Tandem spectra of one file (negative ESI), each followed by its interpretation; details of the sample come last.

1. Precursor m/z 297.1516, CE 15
strong (>30%): 183.012 [C8H7O3S-] 297.152 [C16H25O3S- (precursor)]
medium (5-30%): 184.018 119.050 [C8H7O-] 185.006 237.091 184.012 197.028 [C9H9O3S-]
weak (<5%): 156.152 229.141 261.063 136.078 186.024 200.170
ID: Likely formula C16H26O3S ([M-H]-, ion C16H25O3S-). A better scan would help confirm this. It comes off at 11.4 min.
Ranked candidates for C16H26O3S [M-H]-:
- 4-decylbenzenesulfonic acid, CCCCCCCCCCc1ccc(S(=O)(=O)O)cc1: 0.29
- 4-decan-3-ylbenzenesulfonic acid, CCCCCCCC(CC)c1ccc(S(=O)(=O)O)cc1: 0.03
- not listed: 0.68

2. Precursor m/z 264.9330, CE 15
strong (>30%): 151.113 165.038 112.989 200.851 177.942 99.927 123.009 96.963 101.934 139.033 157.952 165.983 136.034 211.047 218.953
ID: Likely inorganic or metal-containing ion. A better scan would help confirm this. It comes off at 11.5 min.

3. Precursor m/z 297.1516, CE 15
strong (>30%): 183.012 [C8H7O3S-] 297.152 [C16H25O3S- (precursor)]
medium (5-30%): 184.020 184.107 184.013 209.007 200.102
weak (<5%): 170.936 185.026 253.998 239.004 171.983 188.992 119.048 119.941 197.028 161.047 239.078
ID: Likely formula C16H26O3S ([M-H]-, ion C16H25O3S-). A better scan would help confirm this. It comes off at 11.6 min.
Ranked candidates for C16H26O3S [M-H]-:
- 4-decylbenzenesulfonic acid, CCCCCCCCCCc1ccc(S(=O)(=O)O)cc1: 0.29
- 4-decan-3-ylbenzenesulfonic acid, CCCCCCCC(CC)c1ccc(S(=O)(=O)O)cc1: 0.03
- not listed: 0.68

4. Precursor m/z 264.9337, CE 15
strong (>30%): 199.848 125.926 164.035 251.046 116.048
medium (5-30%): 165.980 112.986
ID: Likely inorganic or metal-containing ion. A better scan would help confirm this. It comes off at 11.6 min.

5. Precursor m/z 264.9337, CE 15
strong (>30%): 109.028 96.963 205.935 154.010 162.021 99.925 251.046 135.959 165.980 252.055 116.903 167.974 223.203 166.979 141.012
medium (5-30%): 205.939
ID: Likely inorganic or metal-containing ion. A better scan would help confirm this. It comes off at 11.8 min.

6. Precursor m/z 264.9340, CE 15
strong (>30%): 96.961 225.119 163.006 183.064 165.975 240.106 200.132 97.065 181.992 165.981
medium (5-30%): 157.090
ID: Likely inorganic or metal-containing ion. A better scan would help confirm this. It comes off at 11.9 min.

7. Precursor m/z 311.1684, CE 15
strong (>30%): 183.012 [C8H7O3S-] 311.168 [C17H27O3S- (precursor)]
medium (5-30%): 170.006 185.008 225.062 119.050 [C8H7O-] 197.029 [C9H9O3S-] 100.935
weak (<5%): 253.093 196.018 281.290 198.031 205.968
ID: Likely formula C17H28O3S ([M-H]-, ion C17H27O3S-). Class: Benzene and substituted derivatives. A better scan would help confirm this. It comes off at 11.9 min.
Ranked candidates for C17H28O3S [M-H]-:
- 4-undecan-3-ylbenzenesulfonic acid, CCCCCCCCC(CC)c1ccc(S(=O)(=O)O)cc1: 0.12
- 4-undecan-6-ylbenzenesulfonic acid, CCCCCC(CCCCC)c1ccc(S(=O)(=O)O)cc1: 0.10
- C11-LAS, CCCCCCC(CCCC)c1ccc(S(=O)(=O)O)cc1: 0.06
- 4-undecan-2-ylbenzenesulfonic acid, CCCCCCCCCC(C)c1ccc(S(=O)(=O)O)cc1: 0.06
- not listed: 0.66

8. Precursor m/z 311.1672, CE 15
strong (>30%): 311.167 [C17H27O3S- (precursor)] 183.012 [C8H7O3S-]
medium (5-30%): 197.027 [C9H9O3S-] 119.050 [C8H7O-] 185.008 205.160 [C14H21O-] 198.029 144.071
weak (<5%): 184.020 79.957 199.022 300.102 94.980 [CH3O3S-] 155.988 198.051 223.132 183.222 178.052
ID: Likely formula C17H28O3S ([M-H]-, ion C17H27O3S-). Class: Benzene and substituted derivatives. A better scan would help confirm this. It comes off at 12.1 min.
Ranked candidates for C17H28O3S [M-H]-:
- 4-undecan-3-ylbenzenesulfonic acid, CCCCCCCCC(CC)c1ccc(S(=O)(=O)O)cc1: 0.15
- 4-undecylbenzenesulfonic acid, CCCCCCCCCCCc1ccc(S(=O)(=O)O)cc1: 0.14
- not listed: 0.71

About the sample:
Acquired on: Waters SYNAPT G2-S
